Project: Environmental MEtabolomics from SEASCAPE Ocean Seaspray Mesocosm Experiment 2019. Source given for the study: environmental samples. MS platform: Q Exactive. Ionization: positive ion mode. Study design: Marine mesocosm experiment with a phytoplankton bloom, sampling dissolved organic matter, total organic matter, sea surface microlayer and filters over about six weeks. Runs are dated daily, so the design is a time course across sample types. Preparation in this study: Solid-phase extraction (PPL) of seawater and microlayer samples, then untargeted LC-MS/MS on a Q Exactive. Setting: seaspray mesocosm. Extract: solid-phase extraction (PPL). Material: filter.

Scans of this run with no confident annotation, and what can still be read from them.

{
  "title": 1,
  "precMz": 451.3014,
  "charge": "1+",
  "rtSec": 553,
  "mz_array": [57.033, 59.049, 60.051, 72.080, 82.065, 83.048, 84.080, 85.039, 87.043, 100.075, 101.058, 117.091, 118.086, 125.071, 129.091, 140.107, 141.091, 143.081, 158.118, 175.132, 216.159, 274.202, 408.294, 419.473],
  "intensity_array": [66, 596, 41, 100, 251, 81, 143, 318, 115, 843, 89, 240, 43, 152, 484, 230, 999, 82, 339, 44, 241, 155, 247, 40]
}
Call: Small ions: 158.118 C8H16NO2+, 141.091 C8H13O2+, 140.107 C8H14NO+, 129.091 C7H13O2+, 125.071 C6H9N2O+, 117.091 C6H13O2+, 100.075 C5H10NO+, 85.039 C3H5N2O+, 82.065 C5H8N+, 72.080 C4H10N+, 59.049 C3H7O+, 57.033 C3H5O+. Formula candidates: C21H43N2O8+ (84% of fragment height).

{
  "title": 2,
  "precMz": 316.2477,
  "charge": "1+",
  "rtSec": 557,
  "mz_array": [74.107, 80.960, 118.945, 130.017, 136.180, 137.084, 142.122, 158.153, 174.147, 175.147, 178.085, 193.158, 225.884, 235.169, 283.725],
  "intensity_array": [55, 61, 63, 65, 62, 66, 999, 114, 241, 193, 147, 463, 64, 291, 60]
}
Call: Small ions: 142.122 C8H16NO+. Formula candidates: C17H34NO4+ (26% of fragment height).

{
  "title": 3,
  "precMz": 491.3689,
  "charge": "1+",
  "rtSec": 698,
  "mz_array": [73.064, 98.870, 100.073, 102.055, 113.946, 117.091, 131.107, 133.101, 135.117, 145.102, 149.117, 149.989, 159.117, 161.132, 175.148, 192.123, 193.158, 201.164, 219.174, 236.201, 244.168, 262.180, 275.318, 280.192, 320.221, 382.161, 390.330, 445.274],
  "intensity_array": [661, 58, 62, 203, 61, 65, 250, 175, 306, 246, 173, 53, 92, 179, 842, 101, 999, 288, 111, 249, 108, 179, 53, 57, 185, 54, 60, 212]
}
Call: Small ions: 161.132 C12H17+, 159.117 C12H15+, 149.117 C7H17O3+, 145.102 C11H13+, 135.117 C10H15+, 133.101 C10H13+, 131.107 C7H15O2+, 117.091 C6H13O2+, 102.055 C4H8NO2+, 73.064 C4H9O+. Formula candidates: C25H51N2O7+ (91% of fragment height).

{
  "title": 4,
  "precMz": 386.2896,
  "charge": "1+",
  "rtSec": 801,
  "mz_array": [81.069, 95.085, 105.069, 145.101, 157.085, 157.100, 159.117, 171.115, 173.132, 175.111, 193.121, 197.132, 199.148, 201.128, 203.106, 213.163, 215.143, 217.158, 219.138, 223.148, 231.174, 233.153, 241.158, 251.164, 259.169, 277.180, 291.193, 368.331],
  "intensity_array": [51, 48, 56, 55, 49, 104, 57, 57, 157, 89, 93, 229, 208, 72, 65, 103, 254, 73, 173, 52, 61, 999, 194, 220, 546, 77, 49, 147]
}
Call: Small ions: 173.132 C13H17+, 159.117 C12H15+, 157.100 C12H13+, 145.101 C11H13+, 105.069 C8H9+, 81.069 C6H9+. Formula candidates: C21H40NO5+ (31% of fragment height).

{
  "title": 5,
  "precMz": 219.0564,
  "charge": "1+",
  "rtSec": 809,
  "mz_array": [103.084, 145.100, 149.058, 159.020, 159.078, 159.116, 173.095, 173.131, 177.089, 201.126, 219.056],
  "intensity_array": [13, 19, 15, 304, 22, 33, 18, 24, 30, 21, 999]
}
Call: Tentative composition C12H12O2P+. This scan alone may not settle the call.

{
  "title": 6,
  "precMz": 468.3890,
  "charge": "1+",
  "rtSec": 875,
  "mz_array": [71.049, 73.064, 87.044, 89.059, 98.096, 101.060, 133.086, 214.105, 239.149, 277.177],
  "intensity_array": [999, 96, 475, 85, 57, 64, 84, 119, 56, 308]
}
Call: Tentative composition C24H54NO7+.
Peak formulas, by exact mass: m/z 71.049 C4H7O+; m/z 73.064 C4H9O+; m/z 87.044 C4H7O2+; m/z 101.060 C5H9O2+; m/z 239.149 C10H23O6+

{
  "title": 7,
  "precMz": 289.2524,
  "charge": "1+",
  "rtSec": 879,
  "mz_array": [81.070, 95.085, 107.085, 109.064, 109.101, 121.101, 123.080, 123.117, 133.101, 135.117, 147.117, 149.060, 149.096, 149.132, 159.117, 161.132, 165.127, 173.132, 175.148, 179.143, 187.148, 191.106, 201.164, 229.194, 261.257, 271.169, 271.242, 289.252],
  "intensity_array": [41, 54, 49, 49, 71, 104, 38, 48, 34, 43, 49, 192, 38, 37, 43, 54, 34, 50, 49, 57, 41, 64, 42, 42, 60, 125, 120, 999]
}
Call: The ion is C20H33O+.
Peak formulas, by exact mass: m/z 81.070 C6H9+; m/z 95.085 C7H11+; m/z 107.085 C8H11+; m/z 109.064 C7H9O+; m/z 109.101 C8H13+; m/z 121.101 C9H13+; m/z 123.080 C8H11O+; m/z 123.117 C9H15+; m/z 133.101 C10H13+; m/z 135.117 C10H15+; m/z 147.117 C11H15+; m/z 149.096 C10H13O+; m/z 149.132 C11H17+; m/z 159.117 C12H15+; m/z 161.132 C12H17+; m/z 165.127 C11H17O+; m/z 173.132 C13H17+; m/z 175.148 C13H19+; m/z 179.143 C12H19O+; m/z 187.148 C14H19+; m/z 201.164 C15H21+ loss of C5H12O; m/z 229.194 C17H25+ loss of C3H8O; m/z 261.257 C19H33+ loss of CO; m/z 271.242 C20H31+ loss of H2O; m/z 289.252 precursor

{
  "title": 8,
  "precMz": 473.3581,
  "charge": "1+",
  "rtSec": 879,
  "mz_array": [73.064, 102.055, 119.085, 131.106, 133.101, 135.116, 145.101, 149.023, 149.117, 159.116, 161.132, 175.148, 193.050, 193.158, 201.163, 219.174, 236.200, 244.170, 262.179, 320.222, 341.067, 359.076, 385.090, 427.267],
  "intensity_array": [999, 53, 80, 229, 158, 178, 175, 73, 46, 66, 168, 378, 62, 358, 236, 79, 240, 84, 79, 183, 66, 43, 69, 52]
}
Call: Formula candidates: C25H49N2O6+ (85% of fragment height). If C25H49N2O6+: peaks explained: 244.170 C16H22NO+, 236.200 C15H26NO+, 219.174 C15H23O+, 201.163 C15H21+, 193.158 C13H21O+, 193.050 C10H9O4+, 175.148 C13H19+, 161.132 C12H17+, 159.116 C12H15+, 149.117 C7H17O3+, 149.023 C8H5O3+, 145.101 C11H13+, 135.116 C10H15+, 133.101 C10H13+, 131.106 C7H15O2+, 119.085 C9H11+, 102.055 C4H8NO2+, 73.064 C4H9O+.

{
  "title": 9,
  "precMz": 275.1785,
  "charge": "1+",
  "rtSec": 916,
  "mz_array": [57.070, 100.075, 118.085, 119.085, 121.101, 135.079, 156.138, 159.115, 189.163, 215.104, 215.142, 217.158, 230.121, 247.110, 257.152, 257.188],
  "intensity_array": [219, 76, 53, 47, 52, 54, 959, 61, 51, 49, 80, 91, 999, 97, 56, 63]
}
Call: Tentative composition C13H27N2O2S+.
Peak formulas, by exact mass: m/z 57.070 C4H9+; m/z 100.075 C5H10NO+; m/z 118.085 C5H12NO2+; m/z 119.085 C9H11+; m/z 121.101 C9H13+; m/z 135.079 C9H11O+; m/z 156.138 C9H18NO+; m/z 230.121 C11H20NO2S+ loss of C2H7N
Candidates for C13H26N2O2S [M+H]+, with the chance of each: CCNCC1(CN2CCS(=O)CC2)CCOCC1, p=14%; other, p=86%

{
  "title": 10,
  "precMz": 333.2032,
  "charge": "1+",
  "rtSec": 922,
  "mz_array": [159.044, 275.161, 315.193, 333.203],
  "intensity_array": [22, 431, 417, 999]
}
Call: Tentative composition C18H30NaO4+.
Peak formulas, by exact mass: m/z 275.161 C15H24NaO3+ loss of C3H6O; m/z 315.193 C18H28NaO3+ loss of H2O; m/z 333.203 precursor

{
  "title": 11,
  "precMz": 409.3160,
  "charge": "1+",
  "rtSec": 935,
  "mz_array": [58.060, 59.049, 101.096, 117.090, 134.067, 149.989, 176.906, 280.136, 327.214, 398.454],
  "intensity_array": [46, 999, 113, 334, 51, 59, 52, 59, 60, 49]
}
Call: Ion C21H45O7+, likely [M+H]+ of C21H44O7; structure open. Likely class: Organooxygen compounds.
Peak formulas, by exact mass: m/z 59.049 C3H7O+; m/z 101.096 C6H13O+; m/z 117.090 C6H13O2+
Candidates for C21H44O7 [M+H]+, with the chance of each: CC(O)COC(C)COC(C)COC(C)COC(C)COC(C)COC(C)C (in silico), p=11%; CC(C)OC(C)COC(C)COC(C)COC(C)COC(C)COC(C)CO, p=5%; COCCOC(C)COC(C)COC(C)COC(C)COC(C)COC(C)C, p=4%; CCCOC(C)COC(C)COC(C)COC(C)COC(C)COC(C)CO (in silico), p=3%; other, p=77%

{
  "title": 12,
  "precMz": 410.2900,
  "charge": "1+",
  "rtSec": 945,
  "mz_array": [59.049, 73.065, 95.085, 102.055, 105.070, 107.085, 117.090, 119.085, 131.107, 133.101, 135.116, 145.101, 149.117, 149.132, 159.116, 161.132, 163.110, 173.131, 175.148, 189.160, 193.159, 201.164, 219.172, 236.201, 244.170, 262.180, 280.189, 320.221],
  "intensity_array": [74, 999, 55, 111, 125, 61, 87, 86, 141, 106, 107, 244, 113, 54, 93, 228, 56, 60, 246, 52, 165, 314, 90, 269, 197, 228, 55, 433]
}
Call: Ion C23H40NO5+, likely [M+H]+ of C23H39NO5; structure open.
Peak formulas, by exact mass: m/z 59.049 C3H7O+; m/z 73.065 C4H9O+; m/z 95.085 C7H11+; m/z 102.055 C4H8NO2+; m/z 105.070 C8H9+; m/z 107.085 C8H11+; m/z 119.085 C9H11+; m/z 131.107 C7H15O2+; m/z 133.101 C10H13+; m/z 135.116 C10H15+; m/z 145.101 C11H13+; m/z 149.117 C7H17O3+; m/z 149.132 C11H17+; m/z 159.116 C12H15+; m/z 161.132 C12H17+; m/z 173.131 C13H17+; m/z 175.148 C13H19+; m/z 193.159 C13H21O+; m/z 201.164 C15H21+; m/z 236.201 C15H26NO+; m/z 262.180 C16H24NO2+; m/z 320.221 C19H30NO3+ loss of C4H10O2

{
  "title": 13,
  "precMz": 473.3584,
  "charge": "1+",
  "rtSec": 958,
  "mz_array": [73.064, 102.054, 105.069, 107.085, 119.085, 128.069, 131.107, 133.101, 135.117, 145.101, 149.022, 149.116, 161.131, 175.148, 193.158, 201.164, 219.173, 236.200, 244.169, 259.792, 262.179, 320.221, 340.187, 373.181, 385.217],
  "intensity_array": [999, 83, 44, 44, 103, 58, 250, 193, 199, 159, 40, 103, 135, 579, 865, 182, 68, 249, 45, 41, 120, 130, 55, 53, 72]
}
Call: Formula candidates: C25H49N2O6+ (66% of fragment height). If C25H49N2O6+: assigned ions: 244.169 C16H22NO+, 236.200 C15H26NO+, 219.173 C15H23O+, 201.164 C15H21+, 193.158 C13H21O+, 175.148 C13H19+, 161.131 C12H17+, 145.101 C11H13+, 135.117 C10H15+, 133.101 C10H13+, 131.107 C7H15O2+, 119.085 C9H11+, 107.085 C8H11+, 105.069 C8H9+, 102.054 C4H8NO2+, 73.064 C4H9O+.

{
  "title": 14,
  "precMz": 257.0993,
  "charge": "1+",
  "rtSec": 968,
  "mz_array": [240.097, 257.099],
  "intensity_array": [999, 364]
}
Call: Ion C16H17OS+, likely [M+H]+ of C16H16OS; structure open.
Peak formulas, by exact mass: m/z 240.097 C16H16S+•; m/z 257.099 precursor
Candidates for C16H16OS [M+H]+, with the chance of each: 3-ethyl-8-methyl-6H-benzo[c]thiochromene 5-oxide, CCc1ccc2c(c1)S(=O)Cc1cc(C)ccc1-2, p=4%; 2,9,9-trimethylthioxanthene 10-oxide, Cc1ccc2c(c1)C(C)(C)c1ccccc1S2=O, p=3%; CCc1ccc2c(c1)S(=O)c1cc(CC)ccc1-2 (in silico), p=3%; other, p=90%

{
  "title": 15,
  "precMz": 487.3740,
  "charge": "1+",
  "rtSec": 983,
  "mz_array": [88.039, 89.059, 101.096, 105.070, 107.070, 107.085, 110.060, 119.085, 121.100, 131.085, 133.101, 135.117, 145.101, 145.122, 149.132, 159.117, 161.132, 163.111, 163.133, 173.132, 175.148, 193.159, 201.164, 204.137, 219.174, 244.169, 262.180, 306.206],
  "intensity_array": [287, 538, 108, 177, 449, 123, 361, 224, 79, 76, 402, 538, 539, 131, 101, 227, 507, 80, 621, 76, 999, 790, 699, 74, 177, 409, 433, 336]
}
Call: Formula candidates: C26H51N2O6+ (96% of fragment height). If C26H51N2O6+: peaks explained: 262.180 C16H24NO2+, 244.169 C16H22NO+, 219.174 C15H23O+, 204.137 C13H18NO+, 201.164 C15H21+, 193.159 C13H21O+, 175.148 C13H19+, 173.132 C13H17+, 163.133 C8H19O3+, 163.111 C11H15O+, 161.132 C12H17+, 159.117 C12H15+, 149.132 C11H17+, 145.122 C8H17O2+, 145.101 C11H13+, 135.117 C10H15+, 133.101 C10H13+, 131.085 C10H11+, 121.100 C9H13+, 119.085 C9H11+, 110.060 C6H8NO+, 107.085 C8H11+, 107.070 C4H11O3+, 105.070 C8H9+, 101.096 C6H13O+, 88.039 C3H6NO2+.

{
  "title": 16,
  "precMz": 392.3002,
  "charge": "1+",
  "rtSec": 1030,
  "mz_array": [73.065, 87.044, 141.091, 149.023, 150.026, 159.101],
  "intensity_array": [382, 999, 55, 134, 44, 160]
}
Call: Formula candidates: C20H42NO6+ (68% of fragment height). If right, neutral C20H38O6, [M+NH4]+. If C20H42NO6+: fragment formulas: 159.101 C8H15O3+, 141.091 C8H13O2+, 87.044 C4H7O2+, 73.065 C4H9O+.

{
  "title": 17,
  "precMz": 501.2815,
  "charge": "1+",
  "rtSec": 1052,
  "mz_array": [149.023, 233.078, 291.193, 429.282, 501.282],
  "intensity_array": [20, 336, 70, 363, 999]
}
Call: Tentative composition C27H42NaO7+.
Peak formulas, by exact mass: m/z 149.023 C8H5O3+; m/z 233.078 C11H14NaO4+; m/z 291.193 C16H28NaO3+; m/z 501.282 precursor

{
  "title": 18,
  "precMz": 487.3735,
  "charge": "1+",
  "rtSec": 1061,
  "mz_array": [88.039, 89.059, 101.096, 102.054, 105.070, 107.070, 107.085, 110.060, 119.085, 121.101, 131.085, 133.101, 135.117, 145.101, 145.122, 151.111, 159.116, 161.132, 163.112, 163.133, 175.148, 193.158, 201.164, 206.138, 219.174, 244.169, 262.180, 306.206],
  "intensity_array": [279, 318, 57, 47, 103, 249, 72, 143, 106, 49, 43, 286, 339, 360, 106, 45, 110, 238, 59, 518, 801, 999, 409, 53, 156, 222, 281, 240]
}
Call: Formula candidates: C26H51N2O6+ (95% of fragment height). If C26H51N2O6+: fragments: 262.180 C16H24NO2+, 244.169 C16H22NO+, 219.174 C15H23O+, 206.138 C9H20NO4+, 201.164 C15H21+, 193.158 C13H21O+, 175.148 C13H19+, 163.133 C8H19O3+, 163.112 C11H15O+, 161.132 C12H17+, 159.116 C12H15+, 151.111 C10H15O+, 145.122 C8H17O2+, 145.101 C11H13+, 135.117 C10H15+, 133.101 C10H13+, 131.085 C10H11+, 121.101 C9H13+, 119.085 C9H11+, 110.060 C6H8NO+, 107.085 C8H11+, 107.070 C4H11O3+, 105.070 C8H9+, 102.054 C4H8NO2+, 101.096 C6H13O+, 88.039 C3H6NO2+.

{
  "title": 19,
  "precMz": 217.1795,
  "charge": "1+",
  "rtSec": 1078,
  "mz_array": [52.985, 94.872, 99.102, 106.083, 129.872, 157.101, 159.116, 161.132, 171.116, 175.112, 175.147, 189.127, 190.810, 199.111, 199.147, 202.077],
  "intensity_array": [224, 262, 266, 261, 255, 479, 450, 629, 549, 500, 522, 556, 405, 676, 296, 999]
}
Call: Unassigned.
